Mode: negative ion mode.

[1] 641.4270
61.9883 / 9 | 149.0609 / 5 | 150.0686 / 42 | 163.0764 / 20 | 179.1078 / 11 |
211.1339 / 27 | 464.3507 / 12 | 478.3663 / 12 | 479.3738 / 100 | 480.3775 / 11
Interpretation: Tentative composition C35H61O10-. Collision energy 27.5.
Peak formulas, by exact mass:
- 149.0609 = C9H9O2-
- 150.0686 = C9H10O2-•
- 163.0764 = C10H11O2-
- 179.1078 = C11H15O2-
- 211.1339 = C12H19O3-
- 464.3507 = C28H48O5-•
- 478.3663 = C29H50O5-•
- 479.3738 = C29H51O5-

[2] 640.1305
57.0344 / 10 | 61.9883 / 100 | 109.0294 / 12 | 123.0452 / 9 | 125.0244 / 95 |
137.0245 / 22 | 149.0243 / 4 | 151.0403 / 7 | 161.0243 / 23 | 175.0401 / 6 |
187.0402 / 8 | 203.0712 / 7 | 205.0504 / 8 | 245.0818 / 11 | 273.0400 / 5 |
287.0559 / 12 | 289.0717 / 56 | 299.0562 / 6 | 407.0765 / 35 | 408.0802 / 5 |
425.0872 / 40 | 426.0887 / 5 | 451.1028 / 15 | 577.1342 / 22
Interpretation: Tentative composition C30H26NO15-. Collision energy 27.5.
Peak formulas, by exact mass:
- 57.0344 = C3H5O-
- 109.0294 = C6H5O2-
- 123.0452 = C7H7O2-
- 125.0244 = C6H5O3-
- 137.0245 = C7H5O3-
- 149.0243 = C8H5O3-
- 151.0403 = C8H7O3-
- 161.0243 = C9H5O3-
- 175.0401 = C10H7O3-
- 187.0402 = C11H7O3-
- 203.0712 = C12H11O3-
- 205.0504 = C11H9O4-
- 245.0818 = C14H13O4-
- 273.0400 = C14H9O6-
- 287.0559 = C15H11O6-
- 289.0717 = C15H13O6-
- 299.0562 = C16H11O6-
- 407.0765 = C22H15O8-
- 425.0872 = C22H17O9-
- 451.1028 = C24H19O9-

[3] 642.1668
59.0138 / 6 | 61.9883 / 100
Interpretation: Low-mass fragments fit 59.0138 C2H3O2-. Candidate ion formulas, none certain: C27H32NO17- (94% of fragment height); C20H37NO20P- (100% of fragment height). Collision energy 27.5.

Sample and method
Study organism: Saraca dives
Instrument: Q Exactive
Title: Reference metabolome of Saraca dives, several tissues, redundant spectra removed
